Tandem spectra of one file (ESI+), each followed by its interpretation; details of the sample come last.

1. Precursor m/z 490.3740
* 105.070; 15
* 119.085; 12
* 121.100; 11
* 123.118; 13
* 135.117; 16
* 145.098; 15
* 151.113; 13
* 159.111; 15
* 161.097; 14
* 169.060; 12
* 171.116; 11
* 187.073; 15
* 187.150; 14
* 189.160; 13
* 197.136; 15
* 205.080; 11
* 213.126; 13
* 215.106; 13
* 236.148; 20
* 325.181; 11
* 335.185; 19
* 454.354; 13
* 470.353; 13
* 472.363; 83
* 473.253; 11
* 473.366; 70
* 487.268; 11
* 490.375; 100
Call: Ion formula probably C26H52NO7+. This scan alone may not settle the call. tR 257 s.

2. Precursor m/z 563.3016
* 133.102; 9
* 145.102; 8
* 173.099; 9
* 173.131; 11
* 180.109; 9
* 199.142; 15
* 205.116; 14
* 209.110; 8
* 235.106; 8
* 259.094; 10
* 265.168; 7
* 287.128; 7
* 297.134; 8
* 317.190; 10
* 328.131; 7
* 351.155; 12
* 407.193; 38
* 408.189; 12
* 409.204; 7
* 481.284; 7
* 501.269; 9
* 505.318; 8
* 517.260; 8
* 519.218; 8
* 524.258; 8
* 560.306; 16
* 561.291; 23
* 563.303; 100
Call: Losses from the precursor: C2H6O to 517.260. Fragments with one fitting formula: 145.102 C11H13+. No confident formula. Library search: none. tR 263 s.

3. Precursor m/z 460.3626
* 95.088; 7
* 109.100; 10
* 131.082; 6
* 133.101; 14 <C10H13+>
* 137.128; 7
* 145.100; 17 <C11H13+>
* 159.119; 10
* 161.133; 9 <C12H17+>
* 179.145; 7
* 183.118; 8
* 187.115; 7
* 189.134; 8
* 201.125; 14
* 203.144; 9 <C14H19O+>
* 205.127; 7
* 227.138; 6
* 231.104; 6
* 236.149; 12 <C10H22NO5+>
* 267.134; 6
* 269.189; 6
* 277.158; 6
* 395.264; 7
* 425.230; 7
* 427.289; 6
* 442.351; 100 <C25H48NO5+ (H2O lost)>
* 443.355; 24
* 444.365; 9
* 458.288; 8
Call: Ion formula probably C25H50NO6+. (p = 0.83). tR 276 s.

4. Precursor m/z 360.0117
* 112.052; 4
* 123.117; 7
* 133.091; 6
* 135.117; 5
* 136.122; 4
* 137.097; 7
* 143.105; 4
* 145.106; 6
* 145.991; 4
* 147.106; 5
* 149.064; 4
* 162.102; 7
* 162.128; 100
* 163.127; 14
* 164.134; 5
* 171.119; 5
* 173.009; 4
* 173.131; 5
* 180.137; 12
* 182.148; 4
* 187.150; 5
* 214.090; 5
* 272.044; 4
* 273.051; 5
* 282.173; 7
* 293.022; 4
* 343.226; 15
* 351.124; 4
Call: Fragments with one fitting formula: 123.117 C9H15+. No confident formula. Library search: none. tR 286 s.

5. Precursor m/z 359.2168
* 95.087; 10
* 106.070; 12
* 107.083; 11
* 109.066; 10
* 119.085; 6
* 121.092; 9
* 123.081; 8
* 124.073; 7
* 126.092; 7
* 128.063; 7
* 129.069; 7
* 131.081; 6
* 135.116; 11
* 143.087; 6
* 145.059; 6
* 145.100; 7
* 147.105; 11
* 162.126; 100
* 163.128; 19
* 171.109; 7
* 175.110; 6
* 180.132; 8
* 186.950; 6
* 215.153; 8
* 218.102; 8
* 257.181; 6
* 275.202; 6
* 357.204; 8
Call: Ion formula probably C17H31N2O6+. Another ion of the same compound would help confirm this. tR 287 s.

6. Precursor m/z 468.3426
* 112.113; 18
* 121.099; 17
* 133.100; 14 <C10H13+>
* 135.114; 22 <C5H15N2O2+>
* 153.128; 68 <C10H17O+>
* 154.125; 18
* 154.160; 55 <C10H20N+>
* 158.117; 49 <C8H16NO2+>
* 159.121; 14
* 161.130; 22
* 163.113; 17
* 170.159; 14
* 173.098; 14
* 179.141; 14 <C10H17N3+•>
* 185.094; 15
* 187.149; 20 <C14H19+>
* 205.156; 17
* 225.192; 27
* 229.196; 13 <C17H25+>
* 238.217; 100 <C15H28NO+>
* 239.224; 18
* 256.225; 35
* 266.208; 30 <C11H28N3O4+>
* 271.199; 26
* 301.221; 14
* 327.261; 64
* 435.257; 16
* 440.344; 24
Call: Ion C25H46N3O5+, likely [M+H]+ of C25H45N3O5; structure open. (p = 0.75). tR 355 s.
Chance of each structure for C25H45N3O5 [M+H]+: Beauveriolide VIII, CCCCCCC(C)C1CC(=O)NC(C(C)C)C(=O)NC(C)C(=O)NC(C(C)CC)C(=O)O1, p=0.21; Beauverolide P, CCCCCCC(C)C1CC(=O)NC(C(C)C)C(=O)NC(C)C(=O)NC(CC(C)C)C(=O)O1, p=0.15; none of these, p=0.64

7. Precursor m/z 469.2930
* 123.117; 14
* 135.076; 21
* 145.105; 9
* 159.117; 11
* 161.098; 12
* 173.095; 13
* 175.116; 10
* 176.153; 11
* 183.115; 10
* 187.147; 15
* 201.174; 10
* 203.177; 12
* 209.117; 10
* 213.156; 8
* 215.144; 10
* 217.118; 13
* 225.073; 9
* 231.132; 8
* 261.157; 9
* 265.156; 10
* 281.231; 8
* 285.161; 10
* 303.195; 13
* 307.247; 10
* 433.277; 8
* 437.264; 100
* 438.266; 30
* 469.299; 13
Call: Fragments with one fitting formula: 159.117 C12H15+, 123.117 C9H15+. No confident formula. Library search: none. tR 358 s.

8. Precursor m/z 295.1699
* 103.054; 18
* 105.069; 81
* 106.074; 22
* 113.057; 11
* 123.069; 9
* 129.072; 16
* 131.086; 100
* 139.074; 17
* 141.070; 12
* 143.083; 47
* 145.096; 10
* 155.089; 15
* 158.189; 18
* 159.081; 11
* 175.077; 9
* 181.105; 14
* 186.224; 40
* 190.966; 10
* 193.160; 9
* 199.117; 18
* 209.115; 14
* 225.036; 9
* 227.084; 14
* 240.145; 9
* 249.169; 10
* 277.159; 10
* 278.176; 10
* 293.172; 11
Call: Ion formula probably C20H23O2+. Much of the strong signal is not assigned to this ion. tR 377 s.

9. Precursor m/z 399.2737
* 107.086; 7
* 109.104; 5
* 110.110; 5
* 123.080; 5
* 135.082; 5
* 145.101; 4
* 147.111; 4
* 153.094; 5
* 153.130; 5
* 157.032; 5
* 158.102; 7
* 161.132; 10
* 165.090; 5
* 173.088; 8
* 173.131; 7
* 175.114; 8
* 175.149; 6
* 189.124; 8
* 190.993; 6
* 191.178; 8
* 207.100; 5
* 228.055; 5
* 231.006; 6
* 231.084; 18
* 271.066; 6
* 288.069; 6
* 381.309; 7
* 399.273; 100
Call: Ion formula probably C22H39O6+. This scan alone may not settle the call. tR 388 s.

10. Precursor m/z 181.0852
* 103.058; 7
* 107.049; 100 <C7H7O+ (C3H6O2 lost)>
* 108.053; 13
* 121.069; 13
* 152.085; 4
Call: Ion C10H13O3+, likely [M+H]+ of C10H12O3; structure open. (p = 0.85). tR 394 s.
Chance of each structure for C10H12O3 [M+H]+: Methyl 3-(4-hydroxyphenyl)propionate, COC(=O)CCc1ccc(O)cc1, p=0.13; none of these, p=0.87

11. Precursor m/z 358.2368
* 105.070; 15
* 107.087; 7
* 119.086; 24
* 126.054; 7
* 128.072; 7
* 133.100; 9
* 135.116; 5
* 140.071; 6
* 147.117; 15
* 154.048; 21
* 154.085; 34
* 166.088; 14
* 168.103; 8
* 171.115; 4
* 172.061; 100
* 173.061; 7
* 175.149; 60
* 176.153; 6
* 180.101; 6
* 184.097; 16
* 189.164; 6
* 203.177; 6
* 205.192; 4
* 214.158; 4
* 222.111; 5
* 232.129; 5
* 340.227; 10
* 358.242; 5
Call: Losses from the precursor: H2O to 340.227. Fragments with one fitting formula: 147.117 C11H15+, 140.071 C7H10NO2+, 135.116 C10H15+, 133.100 C10H13+, 119.086 C9H11+, 105.070 C8H9+. No confident formula. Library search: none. tR 452 s.

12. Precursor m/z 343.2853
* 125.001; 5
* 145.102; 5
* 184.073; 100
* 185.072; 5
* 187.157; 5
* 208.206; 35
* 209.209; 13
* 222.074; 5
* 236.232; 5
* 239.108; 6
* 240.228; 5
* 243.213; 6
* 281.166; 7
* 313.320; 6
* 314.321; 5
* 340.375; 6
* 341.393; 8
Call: Formula candidates: C21H35N4+ 0.08. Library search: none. tR 484 s.

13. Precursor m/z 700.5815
* 106.050; 12 <C3H8NO3+>
* 135.117; 8 <C10H15+>
* 145.061; 31 <C5H9N2O3+>
* 155.015; 7
* 163.070; 9
* 181.124; 8
* 184.073; 8
* 233.230; 19
* 251.236; 41 <C17H31O+>
* 252.239; 15
* 280.263; 40 <C18H34NO+>
* 281.272; 10
* 298.274; 10 <C18H36NO2+>
* 308.258; 100 <C19H34NO2+>
* 309.259; 21
* 326.269; 43 <C19H36NO3+>
* 327.272; 12
* 330.275; 8 <C17H36N3O3+>
* 395.291; 31
* 396.288; 8
* 413.301; 31 <C22H41N2O5+>
* 414.304; 10
* 427.255; 9
* 480.367; 12
* 563.504; 8 <C36H67O4+>
* 637.516; 8 <C37H69N2O6+ (C2H9NO lost)>
* 638.515; 8
* 669.483; 15
Call: Ion C39H78N3O7+, likely [M+NH4]+ of C39H74N2O7; structure open. Likely class: Carboxylic acids and derivatives. (p = 0.97). tR 562 s.
Chance of each structure for C39H74N2O7 [M+NH4]+: CC(C)CCCCCCCCCCCCCC(=O)OC(CCCCCCCCCCCC(C)C)CC(=O)NCC(=O)NC(CO)C(=O)O, p=0.28; CCCCCCCCCCCCCCCCC(=O)OC(CCCCCCCC)CCCCCCCC(=O)NCC(=O)NC(CO)C(=O)O, p=0.11; none of these, p=0.61

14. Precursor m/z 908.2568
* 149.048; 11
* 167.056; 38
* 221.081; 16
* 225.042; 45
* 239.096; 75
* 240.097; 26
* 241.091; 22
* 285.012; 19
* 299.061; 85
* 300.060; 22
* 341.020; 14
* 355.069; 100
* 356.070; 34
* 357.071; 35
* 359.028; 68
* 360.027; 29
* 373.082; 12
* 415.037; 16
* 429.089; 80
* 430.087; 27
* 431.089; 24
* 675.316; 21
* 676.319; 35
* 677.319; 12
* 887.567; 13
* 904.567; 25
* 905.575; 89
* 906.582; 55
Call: Likely siloxane background ion. (p = 0.95). tR 618 s.

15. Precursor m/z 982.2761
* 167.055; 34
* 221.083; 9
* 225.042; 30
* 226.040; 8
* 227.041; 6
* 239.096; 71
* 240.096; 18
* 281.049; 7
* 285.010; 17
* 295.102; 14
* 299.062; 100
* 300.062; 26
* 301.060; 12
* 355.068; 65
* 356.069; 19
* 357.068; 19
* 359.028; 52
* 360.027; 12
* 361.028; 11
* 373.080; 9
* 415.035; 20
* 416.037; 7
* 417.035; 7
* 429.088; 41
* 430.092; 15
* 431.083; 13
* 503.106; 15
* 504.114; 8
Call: Likely siloxane background ion. (p = 0.95). tR 627 s.

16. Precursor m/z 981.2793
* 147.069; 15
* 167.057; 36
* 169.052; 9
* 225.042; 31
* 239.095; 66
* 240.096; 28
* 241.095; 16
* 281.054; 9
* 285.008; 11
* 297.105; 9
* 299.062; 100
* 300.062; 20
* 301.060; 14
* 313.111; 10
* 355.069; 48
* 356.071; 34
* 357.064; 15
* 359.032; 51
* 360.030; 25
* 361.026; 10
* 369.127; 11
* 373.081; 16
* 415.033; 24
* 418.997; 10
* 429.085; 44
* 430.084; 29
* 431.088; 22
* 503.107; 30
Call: Likely siloxane background ion. (p = 0.95). tR 636 s.

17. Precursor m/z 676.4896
* 95.086; 7 <C7H11+>
* 109.103; 7
* 114.057; 6
* 121.066; 7
* 126.019; 7 <C5H4NO3+>
* 136.116; 13
* 173.131; 11
* 174.014; 6
* 184.073; 77 <C5H15NO4P+>
* 185.074; 9
* 198.973; 7
* 200.955; 16
* 225.226; 7
* 226.956; 13
* 237.221; 17 <C16H29O+>
* 239.164; 7 <C14H23O3+>
* 299.262; 7
* 311.266; 14
* 312.269; 6
* 397.338; 8
* 411.180; 8
* 420.212; 46
* 535.471; 100 <C34H63O4+>
* 536.474; 48
* 537.469; 6
* 578.496; 7
* 636.422; 15
* 637.423; 8
Call: Ion formula C36H71NO8P+; adduct and structure open. Likely class: Glycerophospholipids. This scan alone may not settle the call. (p = 0.97). tR 733 s.

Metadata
Source: Atta texana
Instrument: maXis
Sample: material: ant trash material; extract: dichloromethane-methanol (2:1); method: C18 reversed phase LC, maXis Q-TOF, ESI positive; setting: trash location TM
Title: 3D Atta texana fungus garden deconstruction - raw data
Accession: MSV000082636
